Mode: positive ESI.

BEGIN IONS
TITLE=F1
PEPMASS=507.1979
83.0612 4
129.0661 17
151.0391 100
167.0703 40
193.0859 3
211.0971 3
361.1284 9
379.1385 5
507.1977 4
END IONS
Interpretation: Candidate ion formulas, none certain: C24H31N2O10+ (score 0.59, explains 94%). Under C24H31N2O10+: peaks explained: 379.1385 C19H23O8+, 361.1284 C19H21O7+, 167.0703 C9H11O3+, 151.0391 C8H7O3+, 129.0661 C5H9N2O2+. CE 27.5.

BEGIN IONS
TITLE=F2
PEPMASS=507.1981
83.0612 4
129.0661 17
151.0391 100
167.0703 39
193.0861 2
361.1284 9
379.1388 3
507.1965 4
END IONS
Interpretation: Candidate ion formulas, none certain: C24H31N2O10+ (score 0.44, explains 93%). Fragments with one fitting formula: 129.0661 C5H9N2O2+. CE 27.5.

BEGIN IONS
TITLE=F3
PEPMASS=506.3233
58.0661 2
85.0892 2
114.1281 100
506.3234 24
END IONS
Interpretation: Candidate ion formulas, none certain: C27H44N3O6+ (score 0.08, explains 76%). Fragments with one fitting formula: 114.1281 C7H16N+. CE 27.5.

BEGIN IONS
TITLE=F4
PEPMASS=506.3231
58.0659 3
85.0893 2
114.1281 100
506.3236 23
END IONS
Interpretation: Candidate ion formulas, none certain: C27H44N3O6+ (score 0.24, explains 81%). Fragments with one fitting formula: 114.1281 C7H16N+. CE 27.5.

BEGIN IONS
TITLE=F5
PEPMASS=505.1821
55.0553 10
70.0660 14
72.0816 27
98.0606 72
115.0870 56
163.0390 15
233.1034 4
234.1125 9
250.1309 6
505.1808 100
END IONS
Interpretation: Fragments with one fitting formula: 115.0870 C5H11N2O+, 98.0606 C5H8NO+. CE 27.5.

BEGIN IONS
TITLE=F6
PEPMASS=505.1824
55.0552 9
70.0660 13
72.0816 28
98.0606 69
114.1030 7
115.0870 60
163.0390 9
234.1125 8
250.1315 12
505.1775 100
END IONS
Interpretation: Fragments with one fitting formula: 115.0870 C5H11N2O+, 114.1030 C5H12N3+, 98.0606 C5H8NO+. CE 27.5.

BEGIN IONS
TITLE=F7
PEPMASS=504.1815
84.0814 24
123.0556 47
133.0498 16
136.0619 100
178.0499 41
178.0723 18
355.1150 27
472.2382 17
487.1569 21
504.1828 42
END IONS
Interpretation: Fragments with one fitting formula: 136.0619 C5H6N5+, 133.0498 C5H9O4+, 123.0556 C6H7N2O+, 84.0814 C5H10N+. CE 27.5.

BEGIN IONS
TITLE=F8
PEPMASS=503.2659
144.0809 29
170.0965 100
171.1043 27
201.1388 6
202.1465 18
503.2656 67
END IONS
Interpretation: Best ion formula, uncertain: C29H35N4O4+. (p = 0.85). CE 27.5.
Peak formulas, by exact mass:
  503.2656: C29H35N4O4+ precursor
  202.1465: C13H18N2+•
  201.1388: C13H17N2+
  171.1043: C12H13N+•
  170.0965: C12H12N+
  144.0809: C10H10N+

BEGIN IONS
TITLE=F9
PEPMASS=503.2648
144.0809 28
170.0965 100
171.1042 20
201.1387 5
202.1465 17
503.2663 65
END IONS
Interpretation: Best ion formula, uncertain: C29H35N4O4+. (p = 0.85). CE 27.5.
Peak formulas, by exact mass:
  503.2663: C29H35N4O4+ precursor
  202.1465: C13H18N2+•
  201.1387: C13H17N2+
  171.1042: C12H13N+•
  170.0965: C12H12N+
  144.0809: C10H10N+

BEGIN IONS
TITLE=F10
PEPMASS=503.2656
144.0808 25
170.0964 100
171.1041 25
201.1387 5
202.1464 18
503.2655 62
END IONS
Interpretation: Best ion formula, uncertain: C29H35N4O4+. (p = 0.85). CE 27.5.
Peak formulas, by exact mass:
  503.2655: C29H35N4O4+ precursor
  202.1464: C13H18N2+•
  201.1387: C13H17N2+
  171.1041: C12H13N+•
  170.0964: C12H12N+
  144.0808: C10H10N+

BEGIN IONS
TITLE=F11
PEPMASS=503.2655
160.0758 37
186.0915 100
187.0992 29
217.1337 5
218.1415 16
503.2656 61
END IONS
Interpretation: Candidate ion formulas, none certain: C29H35N4O4+ (score 0.19, explains 97%). CE 27.5.

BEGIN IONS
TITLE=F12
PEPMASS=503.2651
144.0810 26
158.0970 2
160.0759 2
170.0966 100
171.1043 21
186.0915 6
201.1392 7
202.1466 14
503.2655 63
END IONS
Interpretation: Best ion formula, uncertain: C29H35N4O4+. (p = 0.85). CE 27.5.
Peak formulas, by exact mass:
  503.2655: C29H35N4O4+ precursor
  202.1466: C13H18N2+•
  201.1392: C13H17N2+
  186.0915: C12H12NO+
  171.1043: C12H13N+•
  170.0966: C12H12N+
  144.0810: C10H10N+

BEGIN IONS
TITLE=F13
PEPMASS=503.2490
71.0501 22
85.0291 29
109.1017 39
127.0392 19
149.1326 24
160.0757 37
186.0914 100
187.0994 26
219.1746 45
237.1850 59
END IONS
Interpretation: Best ion formula, uncertain: C24H39O11+. (p = 0.63). CE 27.5.
Peak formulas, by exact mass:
  237.1850: C15H25O2+
  219.1746: C15H23O+
  149.1326: C11H17+
  127.0392: C6H7O3+
  109.1017: C8H13+
  85.0291: C4H5O2+
  71.0501: C4H7O+

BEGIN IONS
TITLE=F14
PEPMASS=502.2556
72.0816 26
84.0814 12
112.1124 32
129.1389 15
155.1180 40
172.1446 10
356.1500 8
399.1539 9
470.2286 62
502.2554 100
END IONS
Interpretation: Candidate ion formulas, none certain: C26H36N3O7+ (score 0.33, explains 77%). Fragments with one fitting formula: 172.1446 C8H18N3O+, 155.1180 C8H15N2O+, 129.1389 C7H17N2+, 112.1124 C7H14N+, 84.0814 C5H10N+. CE 27.5.

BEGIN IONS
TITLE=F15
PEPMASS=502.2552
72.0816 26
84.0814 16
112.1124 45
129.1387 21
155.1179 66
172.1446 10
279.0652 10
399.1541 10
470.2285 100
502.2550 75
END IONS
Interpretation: Candidate ion formulas, none certain: C26H36N3O7+ (score 0.21, explains 75%). Precursor loses CH4O to 470.2285. Fragments with one fitting formula: 172.1446 C8H18N3O+, 155.1179 C8H15N2O+, 129.1387 C7H17N2+, 112.1124 C7H14N+, 84.0814 C5H10N+. CE 27.5.

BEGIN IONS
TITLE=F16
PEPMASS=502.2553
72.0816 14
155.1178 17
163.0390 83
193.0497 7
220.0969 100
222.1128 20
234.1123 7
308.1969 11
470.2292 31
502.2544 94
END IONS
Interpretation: Best ion formula, uncertain: C26H36N3O7+. (p = 0.84). CE 27.5.
Peak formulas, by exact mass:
  502.2544: C26H36N3O7+ precursor
  470.2292: C25H32N3O6+ (CH4O lost)
  308.1969: C16H26N3O3+ (C10H10O4 lost)
  234.1123: C13H16NO3+
  222.1128: C12H16NO3+
  220.0969: C12H14NO3+
  193.0497: C10H9O4+
  163.0390: C9H7O3+
  155.1178: C8H15N2O+
  72.0816: C4H10N+

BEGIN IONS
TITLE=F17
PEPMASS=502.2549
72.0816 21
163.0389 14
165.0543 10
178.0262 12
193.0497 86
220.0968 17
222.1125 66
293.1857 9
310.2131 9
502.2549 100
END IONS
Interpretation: Best ion formula, uncertain: C26H36N3O7+. (p = 0.73). CE 27.5.
Peak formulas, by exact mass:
  502.2549: C26H36N3O7+ precursor
  310.2131: C16H28N3O3+ (C10H8O4 lost)
  293.1857: C16H25N2O3+
  222.1125: C12H16NO3+
  220.0968: C12H14NO3+
  193.0497: C10H9O4+
  178.0262: C9H6O4+•
  165.0543: C9H9O3+
  163.0389: C9H7O3+
  72.0816: C4H10N+

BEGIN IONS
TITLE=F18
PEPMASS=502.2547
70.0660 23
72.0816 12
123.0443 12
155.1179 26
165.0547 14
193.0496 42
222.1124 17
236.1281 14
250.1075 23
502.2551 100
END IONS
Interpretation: Candidate ion formulas, none certain: C26H36N3O7+ (score 0.34, explains 84%). Fragments with one fitting formula: 155.1179 C8H15N2O+, 123.0443 C7H7O2+. CE 27.5.

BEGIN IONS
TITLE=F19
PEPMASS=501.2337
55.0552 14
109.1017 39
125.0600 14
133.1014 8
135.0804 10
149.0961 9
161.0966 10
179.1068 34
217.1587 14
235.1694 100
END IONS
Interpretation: Best ion formula, uncertain: C24H37O11+. (p = 0.84). CE 27.5.
Peak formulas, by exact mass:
  235.1694: C15H23O2+
  217.1587: C15H21O+
  179.1068: C11H15O2+
  161.0966: C11H13O+
  149.0961: C10H13O+
  135.0804: C9H11O+
  133.1014: C10H13+
  125.0600: C7H9O2+
  109.1017: C8H13+
  55.0552: C4H7+

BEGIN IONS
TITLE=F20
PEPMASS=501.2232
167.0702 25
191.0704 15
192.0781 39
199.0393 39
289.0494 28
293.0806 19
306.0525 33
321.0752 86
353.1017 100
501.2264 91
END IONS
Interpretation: Best ion formula, uncertain: C26H33N2O8+. (p = 0.77). CE 27.5.
Peak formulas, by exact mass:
  501.2264: C26H33N2O8+ precursor
  353.1017: C20H17O6+ (C6H16N2O2 lost)
  293.0806: C18H13O4+
  199.0393: C12H7O3+
  192.0781: C11H12O3+•
  191.0704: C11H11O3+
  167.0702: C9H11O3+

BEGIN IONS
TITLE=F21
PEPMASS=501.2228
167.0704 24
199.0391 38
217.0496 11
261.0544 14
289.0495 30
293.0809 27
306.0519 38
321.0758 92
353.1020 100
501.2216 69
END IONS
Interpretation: Best ion formula, uncertain: C26H33N2O8+. (p = 0.77). CE 27.5.
Peak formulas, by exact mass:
  501.2216: C26H33N2O8+ precursor
  353.1020: C20H17O6+ (C6H16N2O2 lost)
  293.0809: C18H13O4+
  261.0544: C17H9O3+
  217.0496: C12H9O4+
  199.0391: C12H7O3+
  167.0704: C9H11O3+

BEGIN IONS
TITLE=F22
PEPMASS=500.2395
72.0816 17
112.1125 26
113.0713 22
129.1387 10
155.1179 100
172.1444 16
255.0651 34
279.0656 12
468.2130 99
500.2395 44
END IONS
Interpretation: Candidate ion formulas, none certain: C26H34N3O7+ (score 0.42, explains 83%). Precursor loses CH4O to 468.2130. Fragments with one fitting formula: 172.1444 C8H18N3O+, 155.1179 C8H15N2O+, 129.1387 C7H17N2+, 113.0713 C5H9N2O+, 112.1125 C7H14N+. CE 27.5.

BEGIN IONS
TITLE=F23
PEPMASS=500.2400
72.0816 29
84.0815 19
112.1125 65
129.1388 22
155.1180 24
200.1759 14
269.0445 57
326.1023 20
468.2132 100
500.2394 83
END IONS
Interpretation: Ion C26H34N3O7+, likely [M+H]+ of C26H33N3O7; structure open. (p = 0.85). CE 27.5.
Peak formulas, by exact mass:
  500.2394: C26H34N3O7+ precursor
  468.2132: C25H30N3O6+ (CH4O lost)
  326.1023: C18H16NO5+ (C8H18N2O2 lost)
  269.0445: C15H9O5+
  200.1759: C10H22N3O+
  155.1180: C8H15N2O+
  129.1388: C7H17N2+
  112.1125: C7H14N+
  84.0815: C5H10N+
  72.0816: C4H10N+

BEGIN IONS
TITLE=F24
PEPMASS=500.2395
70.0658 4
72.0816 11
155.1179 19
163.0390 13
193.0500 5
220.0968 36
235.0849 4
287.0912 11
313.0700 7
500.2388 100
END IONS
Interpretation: Best ion formula, uncertain: C26H34N3O7+. (p = 0.84). CE 27.5.
Peak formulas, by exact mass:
  500.2388: C26H34N3O7+ precursor
  313.0700: C15H11N3O5+•
  287.0912: C16H15O5+
  220.0968: C12H14NO3+
  193.0500: C10H9O4+
  163.0390: C9H7O3+
  155.1179: C8H15N2O+
  72.0816: C4H10N+
  70.0658: C4H8N+

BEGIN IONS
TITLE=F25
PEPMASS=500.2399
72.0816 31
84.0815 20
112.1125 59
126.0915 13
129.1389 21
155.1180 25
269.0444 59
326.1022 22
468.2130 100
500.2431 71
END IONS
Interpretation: Candidate ion formulas, none certain: C26H34N3O7+ (score 0.17, explains 74%). Fragments with one fitting formula: 155.1180 C8H15N2O+, 129.1389 C7H17N2+, 126.0915 C7H12NO+, 112.1125 C7H14N+, 84.0815 C5H10N+. CE 27.5.

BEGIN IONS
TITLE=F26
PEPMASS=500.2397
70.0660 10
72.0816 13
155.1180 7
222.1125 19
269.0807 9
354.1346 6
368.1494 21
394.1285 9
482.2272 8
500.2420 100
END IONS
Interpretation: Best ion formula, uncertain: C26H34N3O7+. (p = 0.65). CE 27.5.
Peak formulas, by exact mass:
  500.2420: C26H34N3O7+ precursor
  368.1494: C21H22NO5+ (C5H12N2O2 lost)
  354.1346: C20H20NO5+ (C6H14N2O2 lost)
  269.0807: C16H13O4+
  222.1125: C12H16NO3+
  155.1180: C8H15N2O+
  72.0816: C4H10N+
  70.0660: C4H8N+

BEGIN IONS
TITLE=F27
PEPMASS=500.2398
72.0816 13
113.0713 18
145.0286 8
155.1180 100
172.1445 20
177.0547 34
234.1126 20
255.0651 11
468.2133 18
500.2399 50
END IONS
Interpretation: Candidate ion formulas, none certain: C26H34N3O7+ (score 0.41, explains 84%). Precursor loses CH4O to 468.2133. Fragments with one fitting formula: 172.1445 C8H18N3O+, 155.1180 C8H15N2O+, 113.0713 C5H9N2O+. CE 27.5.

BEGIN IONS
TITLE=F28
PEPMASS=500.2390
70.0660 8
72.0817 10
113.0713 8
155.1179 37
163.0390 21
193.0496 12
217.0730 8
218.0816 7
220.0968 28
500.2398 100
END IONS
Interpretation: Candidate ion formulas, none certain: C26H34N3O7+ (score 0.32, explains 85%). Fragments with one fitting formula: 155.1179 C8H15N2O+, 113.0713 C5H9N2O+. CE 27.5.

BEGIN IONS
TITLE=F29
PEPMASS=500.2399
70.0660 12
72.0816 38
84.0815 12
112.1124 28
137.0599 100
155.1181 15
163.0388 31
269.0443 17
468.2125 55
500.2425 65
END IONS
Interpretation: Best ion formula, uncertain: C26H34N3O7+. (p = 0.59). CE 27.5.
Peak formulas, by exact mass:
  500.2425: C26H34N3O7+ precursor
  468.2125: C25H30N3O6+ (CH4O lost)
  269.0443: C15H9O5+
  163.0388: C9H7O3+
  155.1181: C8H15N2O+
  137.0599: C8H9O2+
  112.1124: C7H14N+
  84.0815: C5H10N+
  72.0816: C4H10N+
  70.0660: C4H8N+

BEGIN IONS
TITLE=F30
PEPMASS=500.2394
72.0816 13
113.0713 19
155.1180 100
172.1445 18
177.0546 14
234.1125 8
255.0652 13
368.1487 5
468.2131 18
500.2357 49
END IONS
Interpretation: Candidate ion formulas, none certain: C26H34N3O7+ (score 0.30, explains 87%). Precursor loses CH4O to 468.2131. Fragments with one fitting formula: 172.1445 C8H18N3O+, 155.1180 C8H15N2O+, 113.0713 C5H9N2O+. CE 27.5.

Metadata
Study organism: Selaginella moellendorffii
Instrument: Q Exactive
Study: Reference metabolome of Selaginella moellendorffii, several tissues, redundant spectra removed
